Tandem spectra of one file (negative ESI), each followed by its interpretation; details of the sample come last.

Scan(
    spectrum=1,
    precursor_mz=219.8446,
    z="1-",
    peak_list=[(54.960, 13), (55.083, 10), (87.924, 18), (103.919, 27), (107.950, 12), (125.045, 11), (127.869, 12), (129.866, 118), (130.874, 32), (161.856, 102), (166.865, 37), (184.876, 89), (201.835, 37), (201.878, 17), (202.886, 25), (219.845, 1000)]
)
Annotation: Reads as inorganic or metal-containing ion. Confidence 0.80. The spectrum may be mixed. tR 4.4 min. CE 40.

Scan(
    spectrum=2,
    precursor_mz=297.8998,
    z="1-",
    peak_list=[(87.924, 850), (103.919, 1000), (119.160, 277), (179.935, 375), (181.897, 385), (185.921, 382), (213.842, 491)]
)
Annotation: Reads as inorganic or metal-containing ion. Confidence 0.80. The spectrum may be mixed. tR 4.4 min. CE 40.

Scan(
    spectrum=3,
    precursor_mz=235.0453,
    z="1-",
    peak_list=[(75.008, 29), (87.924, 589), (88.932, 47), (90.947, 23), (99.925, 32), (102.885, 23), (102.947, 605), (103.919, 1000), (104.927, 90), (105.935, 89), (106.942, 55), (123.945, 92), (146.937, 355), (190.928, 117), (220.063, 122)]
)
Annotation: Reads as inorganic or metal-containing ion. Confidence 0.80. The spectrum may be mixed. tR 4.4 min. CE 40.

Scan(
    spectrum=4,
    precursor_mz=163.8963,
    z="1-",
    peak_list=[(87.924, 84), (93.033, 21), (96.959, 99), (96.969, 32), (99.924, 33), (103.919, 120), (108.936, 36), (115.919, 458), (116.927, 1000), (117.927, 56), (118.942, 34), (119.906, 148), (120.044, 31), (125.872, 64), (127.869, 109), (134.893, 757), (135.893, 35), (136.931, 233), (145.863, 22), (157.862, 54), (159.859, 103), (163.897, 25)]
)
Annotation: Reads as inorganic or metal-containing ion. Confidence 0.80. tR 4.4 min. CE 40.

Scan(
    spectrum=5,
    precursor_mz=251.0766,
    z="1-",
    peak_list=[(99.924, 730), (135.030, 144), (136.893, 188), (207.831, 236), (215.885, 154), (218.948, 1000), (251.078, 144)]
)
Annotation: Reads as inorganic or metal-containing ion. A better scan would help confirm this. Confidence 0.78. tR 4.4 min. CE 40.

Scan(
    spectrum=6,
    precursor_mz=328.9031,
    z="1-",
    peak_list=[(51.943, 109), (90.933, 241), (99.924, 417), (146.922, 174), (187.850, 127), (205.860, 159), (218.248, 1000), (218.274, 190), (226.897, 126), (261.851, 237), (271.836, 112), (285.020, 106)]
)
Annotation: Reads as inorganic or metal-containing ion. Confidence 0.65. tR 4.4 min. CE 40.

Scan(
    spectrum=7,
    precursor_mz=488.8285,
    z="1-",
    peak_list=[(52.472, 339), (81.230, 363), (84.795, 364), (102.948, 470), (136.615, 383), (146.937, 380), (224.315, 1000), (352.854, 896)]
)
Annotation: Reads as inorganic or metal-containing ion. Confidence 0.80. tR 4.4 min. CE 40.

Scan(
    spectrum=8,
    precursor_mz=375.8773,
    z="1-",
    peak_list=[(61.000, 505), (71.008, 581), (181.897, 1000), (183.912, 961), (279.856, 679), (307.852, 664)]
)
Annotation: Reads as inorganic or metal-containing ion. Confidence 0.65. The spectrum may be mixed. tR 4.4 min. CE 40.

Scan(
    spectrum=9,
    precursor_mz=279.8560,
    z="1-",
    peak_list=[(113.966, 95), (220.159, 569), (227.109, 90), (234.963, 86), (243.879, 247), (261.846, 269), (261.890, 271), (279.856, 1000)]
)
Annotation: Reads as inorganic or metal-containing ion. Confidence 0.65. tR 4.4 min. CE 40.

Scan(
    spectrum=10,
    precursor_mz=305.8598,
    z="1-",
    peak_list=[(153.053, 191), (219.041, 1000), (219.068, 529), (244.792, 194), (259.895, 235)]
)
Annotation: Reads as inorganic or metal-containing ion. A better scan would help confirm this. Confidence 0.78. tR 4.4 min. CE 40.

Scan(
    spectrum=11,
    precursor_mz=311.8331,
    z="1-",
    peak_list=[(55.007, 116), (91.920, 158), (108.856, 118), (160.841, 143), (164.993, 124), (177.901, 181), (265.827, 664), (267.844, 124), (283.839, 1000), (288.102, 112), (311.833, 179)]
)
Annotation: Reads as inorganic or metal-containing ion. Confidence 0.80. tR 4.4 min. CE 40.

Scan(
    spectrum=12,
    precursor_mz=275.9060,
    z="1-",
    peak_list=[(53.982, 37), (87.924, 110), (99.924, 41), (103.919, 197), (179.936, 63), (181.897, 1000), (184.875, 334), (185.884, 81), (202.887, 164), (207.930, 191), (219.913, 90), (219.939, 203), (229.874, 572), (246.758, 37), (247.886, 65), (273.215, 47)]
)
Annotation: Reads as inorganic or metal-containing ion. Confidence 0.80. The spectrum may be mixed. tR 4.4 min. CE 40.

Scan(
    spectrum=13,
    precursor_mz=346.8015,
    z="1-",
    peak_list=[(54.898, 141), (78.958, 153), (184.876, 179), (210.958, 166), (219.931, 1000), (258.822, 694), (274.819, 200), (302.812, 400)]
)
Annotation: Reads as inorganic or metal-containing ion. Confidence 0.65. tR 4.4 min. CE 40.

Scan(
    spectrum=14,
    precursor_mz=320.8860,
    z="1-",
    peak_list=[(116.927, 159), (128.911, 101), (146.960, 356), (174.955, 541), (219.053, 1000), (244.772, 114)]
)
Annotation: Reads as inorganic or metal-containing ion. Confidence 0.80. tR 4.4 min. CE 40.

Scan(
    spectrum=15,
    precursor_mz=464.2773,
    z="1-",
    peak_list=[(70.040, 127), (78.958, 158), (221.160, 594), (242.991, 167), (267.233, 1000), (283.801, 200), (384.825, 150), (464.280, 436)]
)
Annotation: Ion formula C22H43NO7P-; adduct and structure open. A better scan would help confirm this. tR 4.4 min. CE 40.

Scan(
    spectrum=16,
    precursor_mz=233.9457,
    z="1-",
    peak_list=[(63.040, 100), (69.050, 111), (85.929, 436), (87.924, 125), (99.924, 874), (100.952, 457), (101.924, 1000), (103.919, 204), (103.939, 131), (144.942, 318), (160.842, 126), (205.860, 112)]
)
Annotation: Reads as inorganic or metal-containing ion. Confidence 0.80. The spectrum may be mixed. tR 4.4 min. CE 40.

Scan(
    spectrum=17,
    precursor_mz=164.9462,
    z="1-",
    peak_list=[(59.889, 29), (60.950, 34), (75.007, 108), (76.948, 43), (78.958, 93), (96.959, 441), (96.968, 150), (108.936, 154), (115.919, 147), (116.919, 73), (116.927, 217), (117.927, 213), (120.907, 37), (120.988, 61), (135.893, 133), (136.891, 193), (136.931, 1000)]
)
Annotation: Reads as inorganic or metal-containing ion. Confidence 0.80. The spectrum may be mixed. tR 4.4 min. CE 40.

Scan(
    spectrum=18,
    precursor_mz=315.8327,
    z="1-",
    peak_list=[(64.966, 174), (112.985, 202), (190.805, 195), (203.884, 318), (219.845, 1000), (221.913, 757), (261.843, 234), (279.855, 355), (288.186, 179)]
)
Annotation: Reads as inorganic or metal-containing ion. Confidence 0.65. tR 4.4 min. CE 40.

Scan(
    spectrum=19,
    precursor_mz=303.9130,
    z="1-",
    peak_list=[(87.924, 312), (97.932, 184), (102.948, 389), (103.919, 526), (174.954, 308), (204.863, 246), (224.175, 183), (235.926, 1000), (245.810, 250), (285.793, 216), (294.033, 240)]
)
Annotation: Reads as inorganic or metal-containing ion. Confidence 0.80. tR 4.5 min. CE 40.

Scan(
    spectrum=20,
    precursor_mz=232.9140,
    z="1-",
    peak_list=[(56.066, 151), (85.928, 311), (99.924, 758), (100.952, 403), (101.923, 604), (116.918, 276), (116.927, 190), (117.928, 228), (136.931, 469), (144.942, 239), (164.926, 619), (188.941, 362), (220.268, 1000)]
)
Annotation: Reads as inorganic or metal-containing ion. Confidence 0.80. The spectrum may be mixed. tR 4.5 min. CE 40.

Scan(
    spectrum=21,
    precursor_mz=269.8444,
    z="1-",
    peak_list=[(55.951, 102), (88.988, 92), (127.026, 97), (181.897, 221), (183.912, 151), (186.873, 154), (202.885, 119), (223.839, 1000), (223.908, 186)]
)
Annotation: Reads as inorganic or metal-containing ion. Confidence 0.80. tR 4.5 min. CE 40.

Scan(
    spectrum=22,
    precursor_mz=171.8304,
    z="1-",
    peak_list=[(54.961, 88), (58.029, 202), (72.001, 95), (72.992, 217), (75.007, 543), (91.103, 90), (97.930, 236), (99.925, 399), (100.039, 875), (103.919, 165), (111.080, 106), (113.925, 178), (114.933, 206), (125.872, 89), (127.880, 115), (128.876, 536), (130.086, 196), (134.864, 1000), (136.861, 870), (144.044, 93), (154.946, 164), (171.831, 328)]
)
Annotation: Reads as inorganic or metal-containing ion. Confidence 0.80. The spectrum may be mixed. tR 4.5 min. CE 40.

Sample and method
Sample origin: Edwardsiella tarda
Acquired on: Agilent 6470A
Sample metadata: strain: ATCC 15947; material: Bacterial cells; time: 5 h; treatment: control (no arginine); medium: M9 minimal medium; chromatography: Normal phase; Agilent ZORBAX Eclipse Plus C18 (100 x 2.1 mm, 3.5 µm)
Title: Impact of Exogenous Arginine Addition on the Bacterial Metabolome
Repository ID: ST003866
